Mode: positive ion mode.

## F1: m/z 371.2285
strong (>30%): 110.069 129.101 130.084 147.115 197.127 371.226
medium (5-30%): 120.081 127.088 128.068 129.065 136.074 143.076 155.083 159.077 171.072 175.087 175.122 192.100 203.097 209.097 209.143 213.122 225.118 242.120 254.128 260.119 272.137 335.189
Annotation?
Fragments with one fitting formula: 129.065 C5H9N2O2+. Formula: undetermined. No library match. Retention 2.9 min.

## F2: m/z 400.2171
strong (>30%): 127.084 155.080 [C7H11N2O2+] 187.107 [C8H15N2O3+] 244.128 [C10H18N3O4+]
medium (5-30%): 110.071 [C5H8N3+] 129.103 [C6H13N2O+] 130.064 [C9H8N+] 157.102 167.081 [C8H11N2O2+] 169.130 171.080 [C12H11O+] 181.096 [C9H13N2O2+] 184.109 185.091 [C8H13N2O3+] 188.111 196.111 [C14H14N+] 197.130 226.122 [C15H16NO+] 227.102 [C10H15N2O4+] 268.144 [C16H18N3O+] 353.186 382.208 [C17H28N5O5+ (loss of H2O)]
weak (<5%): 115.086 [C5H11N2O+] 156.088 [C5H10N5O+] 169.098 175.123 [C11H15N2+] 231.124 267.079
What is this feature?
Ion C17H30N5O6+, likely [M+H]+ of C17H29N5O6; structure open. Likely class: Polypeptides. Retention 2.9 min.

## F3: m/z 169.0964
strong (>30%): 96.080 [C6H10N+ (loss of C2H3NO2)] 98.060 [C5H8NO+ (loss of C3H5NO)] 169.097 [C8H13N2O2+ (precursor)]
medium (5-30%): 97.083 99.062 107.070 111.080 [C7H11O+ (loss of CH2N2O)] 113.107 [C6H13N2+ (loss of C2O2)] 121.081 124.070 125.079 141.103 152.072 153.070 154.070 167.082
weak (<5%): 104.063 112.030 122.076 126.086 132.082 133.074 139.087 142.101
What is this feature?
Ion C8H13N2O2+, likely [M+H]+ of C8H12N2O2; structure open. A better scan would help confirm this. Retention 3.1 min.
Candidates for C8H12N2O2 [M+H]+, with the chance of each: Cyclo(-Ala-Pro), CC1N=C(O)C2CCCN2C1=O 0.47; 3-methyl-6-propan-2-ylidenepiperazine-2,5-dione, CC(C)=C1NC(=O)C(C)NC1=O 0.08; CC1C(=O)NC(=O)C2CCCN12 0.03; not listed 0.42

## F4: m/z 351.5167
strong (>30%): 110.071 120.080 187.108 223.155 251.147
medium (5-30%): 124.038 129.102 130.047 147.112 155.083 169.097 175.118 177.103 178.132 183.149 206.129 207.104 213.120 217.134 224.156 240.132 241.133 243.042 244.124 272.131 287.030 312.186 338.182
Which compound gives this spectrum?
Fragments with one fitting formula: 147.112 C6H15N2O2+, 129.102 C6H13N2O+, 120.080 C8H10N+. Formula: undetermined. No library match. Retention 3.1 min.

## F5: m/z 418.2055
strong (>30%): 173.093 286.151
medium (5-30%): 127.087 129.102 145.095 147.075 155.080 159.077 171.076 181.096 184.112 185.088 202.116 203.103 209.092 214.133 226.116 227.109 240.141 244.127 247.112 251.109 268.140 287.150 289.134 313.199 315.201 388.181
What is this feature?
Fragments with one fitting formula: 127.087 C6H11N2O+. Formula: undetermined. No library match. Retention 3.2 min.

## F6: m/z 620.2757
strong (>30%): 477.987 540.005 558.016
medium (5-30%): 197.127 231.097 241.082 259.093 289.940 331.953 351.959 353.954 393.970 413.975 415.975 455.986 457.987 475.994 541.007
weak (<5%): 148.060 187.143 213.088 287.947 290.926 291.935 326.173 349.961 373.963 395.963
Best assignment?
Composition C25H42N5O13+; not identified further. A better scan would help confirm this. Much of the strong signal is not assigned to this ion. Retention 2.9 min.

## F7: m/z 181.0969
strong (>30%): 125.070 [C6H9N2O+ (loss of C3H4O)] 181.096 [C9H13N2O2+ (precursor)]
medium (5-30%): 130.064 132.081 142.064 153.101 [C8H13N2O+ (loss of CO)] 170.057
weak (<5%): 97.071 108.066 110.070 115.053 117.056 120.080 [C8H10N+ (loss of CH3NO2)] 126.069 131.973 135.093 138.975 139.093 144.077 146.062 151.105 153.068 153.139 156.982 159.096
Which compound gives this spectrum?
Ion formula probably C9H13N2O2+. A better scan would help confirm this. Retention 3.0 min.

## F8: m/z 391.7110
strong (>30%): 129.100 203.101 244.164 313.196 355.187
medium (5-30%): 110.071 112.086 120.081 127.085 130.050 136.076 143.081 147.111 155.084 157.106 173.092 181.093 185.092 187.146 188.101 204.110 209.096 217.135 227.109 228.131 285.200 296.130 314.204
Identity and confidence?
Fragments with one fitting formula: 155.084 C12H11+, 143.081 C6H11N2O2+, 130.050 C5H8NO3+, 120.081 C8H10N+, 112.086 C5H10N3+, 110.071 C5H8N3+. Formula: undetermined. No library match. Retention 3.0 min.

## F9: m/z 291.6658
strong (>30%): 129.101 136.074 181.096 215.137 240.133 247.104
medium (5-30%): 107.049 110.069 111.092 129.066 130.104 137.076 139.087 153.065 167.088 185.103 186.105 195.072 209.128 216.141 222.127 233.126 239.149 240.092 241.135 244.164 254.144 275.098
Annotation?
Formula: undetermined. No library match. Retention 3.0 min.

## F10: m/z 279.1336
strong (>30%): 116.071 [C5H10NO2+] 136.075 [C8H10NO+]
medium (5-30%): 110.071 112.083 113.072 117.073 119.048 120.052 120.080 [C8H10N+] 129.101 132.067 137.077 147.112 [C6H15N2O2+] 155.081 [C7H11N2O2+] 181.097 [C9H13N2O2+ (loss of C5H6O2)] 186.133 195.076 [C9H11N2O3+ (loss of C5H8O)] 213.086 [C9H13N2O4+ (loss of C5H6)] 214.128
weak (<5%): 114.056 127.087 130.047 143.079 175.121 197.101 215.139 232.147 235.081
Which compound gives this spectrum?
Tentatively tyrosyl-proline, NC(Cc1ccc(O)cc1)C(=O)N1CCCC1C(=O)O or a related isomer (C14H18N2O4, [M+H]+). Likely class: Carboxylic acids and derivatives. Retention 2.9 min.
Candidates for C14H18N2O4 [M+H]+, with the chance of each: tyrosyl-proline, NC(Cc1ccc(O)cc1)C(=O)N1CCCC1C(=O)O 0.51; not listed 0.49

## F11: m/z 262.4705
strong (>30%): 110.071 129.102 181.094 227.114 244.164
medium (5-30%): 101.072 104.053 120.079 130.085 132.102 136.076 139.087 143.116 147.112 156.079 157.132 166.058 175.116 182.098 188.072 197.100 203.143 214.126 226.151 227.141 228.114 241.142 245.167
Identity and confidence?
Formula: undetermined. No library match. Retention 3.0 min.

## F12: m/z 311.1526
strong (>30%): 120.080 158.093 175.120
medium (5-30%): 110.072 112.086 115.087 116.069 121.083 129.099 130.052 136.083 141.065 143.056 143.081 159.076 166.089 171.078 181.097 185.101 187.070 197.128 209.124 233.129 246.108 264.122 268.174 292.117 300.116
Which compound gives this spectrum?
Fragments with one fitting formula: 143.081 C6H11N2O2+, 141.065 C6H9N2O2+, 120.080 C8H10N+, 115.087 C5H11N2O+, 112.086 C5H10N3+. Formula: undetermined. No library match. Retention 3.0 min.

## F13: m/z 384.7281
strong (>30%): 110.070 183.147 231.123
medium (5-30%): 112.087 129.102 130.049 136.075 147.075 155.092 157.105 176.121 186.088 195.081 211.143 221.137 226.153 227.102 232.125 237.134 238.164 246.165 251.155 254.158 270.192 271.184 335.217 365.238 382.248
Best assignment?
Fragments with one fitting formula: 155.092 C6H11N4O+, 147.075 C5H11N2O3+, 130.049 C5H8NO3+, 110.070 C5H8N3+. Formula: undetermined. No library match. Retention 3.2 min.

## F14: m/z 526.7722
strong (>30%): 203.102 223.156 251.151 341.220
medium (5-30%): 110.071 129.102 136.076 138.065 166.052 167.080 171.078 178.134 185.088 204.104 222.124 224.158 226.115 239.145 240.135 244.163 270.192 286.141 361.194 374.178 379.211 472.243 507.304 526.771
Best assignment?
Fragments with one fitting formula: 136.076 C8H10NO+, 129.102 C6H13N2O+, 110.071 C5H8N3+. Formula: undetermined. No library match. Retention 3.1 min.

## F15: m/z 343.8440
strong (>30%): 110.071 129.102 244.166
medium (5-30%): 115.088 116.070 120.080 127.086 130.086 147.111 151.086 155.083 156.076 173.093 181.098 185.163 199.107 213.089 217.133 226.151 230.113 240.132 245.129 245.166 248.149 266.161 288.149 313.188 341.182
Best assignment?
Fragments with one fitting formula: 130.086 C6H12NO2+, 129.102 C6H13N2O+, 120.080 C8H10N+, 116.070 C5H10NO2+, 110.071 C5H8N3+. Formula: undetermined. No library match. Retention 3.0 min.

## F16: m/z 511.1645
strong (>30%): 203.078 [C9H12N2NaO2+] 267.077
medium (5-30%): 268.080 269.076
weak (<5%): 155.079 176.054 181.097 204.082
Which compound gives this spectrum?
Ion formula probably C20H32N4NaO6S2+. Likely class: Carboxylic acids and derivatives. Retention 2.9 min.

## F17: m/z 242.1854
strong (>30%): 141.102 [C7H13N2O+] 152.141 197.163 225.158 [C12H21N2O2+ (loss of NH3)]
medium (5-30%): 110.071 [C5H8N3+] 112.075 [C6H10NO+] 113.107 [C6H13N2+] 114.109 120.080 [C8H10N+] 129.100 158.091 [C6H12N3O2+ (loss of C6H12)] 169.100 170.105 175.120 180.141 181.094 208.135 226.168 242.187 [C12H24N3O2+ (precursor)]
weak (<5%): 111.095 113.072 139.096 140.079 142.083 142.107 171.109 198.166 207.144
Which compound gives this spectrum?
Ion C12H24N3O2+, likely [M+H]+ of C12H23N3O2; structure open. Retention 3.2 min.
Candidates for C12H23N3O2 [M+H]+, with the chance of each: 3-(4-aminobutyl)-6-(2-methylpropyl)piperazine-2,5-dione, CC(C)CC1NC(=O)C(CCCCN)NC1=O 0.25; 3-(4-aminobutyl)-6-[(2S)-butan-2-yl]piperazine-2,5-dione, CCC(C)C1NC(=O)C(CCCCN)NC1=O (in silico) 0.06; not listed 0.69

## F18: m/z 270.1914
strong (>30%): 183.149 [C10H19N2O+ (loss of C2H5N3O)] 211.143 [C11H19N2O2+ (loss of CH5N3)]
medium (5-30%): 98.060 [C5H8NO+] 138.127 [C9H16N+] 141.103 166.122 [C10H16NO+] 184.151 212.147 270.191 [C12H24N5O2+ (precursor)]
weak (<5%): 113.107 225.170 253.164 [C12H21N4O2+ (loss of NH3)]
Annotation?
Tentatively cyclo(L-Leu-Arg), CC(C)CC1NC(=O)C(CCCNC(=N)N)NC1=O or a related isomer (C12H23N5O2, [M+H]+). Likely class: Carboxylic acids and derivatives. Retention 3.0 min.
Candidates for C12H23N5O2 [M+H]+, with the chance of each: cyclo(L-Leu-Arg), CC(C)CC1NC(=O)C(CCCNC(=N)N)NC1=O 0.36; CCC(C)C1NC(=O)C(CCCNC(=N)N)NC1=O (in silico) 0.08; not listed 0.56

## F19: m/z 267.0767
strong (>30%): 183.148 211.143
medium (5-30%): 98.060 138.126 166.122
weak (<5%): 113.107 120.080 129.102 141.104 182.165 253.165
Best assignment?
Composition C10H16N2NaO3S+; not identified further. Another ion of the same compound would help confirm this. Much of the strong signal is not assigned to this ion. Retention 3.0 min.

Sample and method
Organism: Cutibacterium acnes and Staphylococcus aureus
Acquired on: maXis
Study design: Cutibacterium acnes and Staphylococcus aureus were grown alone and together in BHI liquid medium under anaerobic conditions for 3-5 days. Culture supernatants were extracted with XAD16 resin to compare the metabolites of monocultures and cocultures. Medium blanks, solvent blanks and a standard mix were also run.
Medium: BHI liquid medium
Material: culture supernatant XAD16 extract
Method: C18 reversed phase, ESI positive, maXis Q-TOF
Strain: KPA171202 and JE2
Setting: anaerobic culture
Treatment: coculture
Title: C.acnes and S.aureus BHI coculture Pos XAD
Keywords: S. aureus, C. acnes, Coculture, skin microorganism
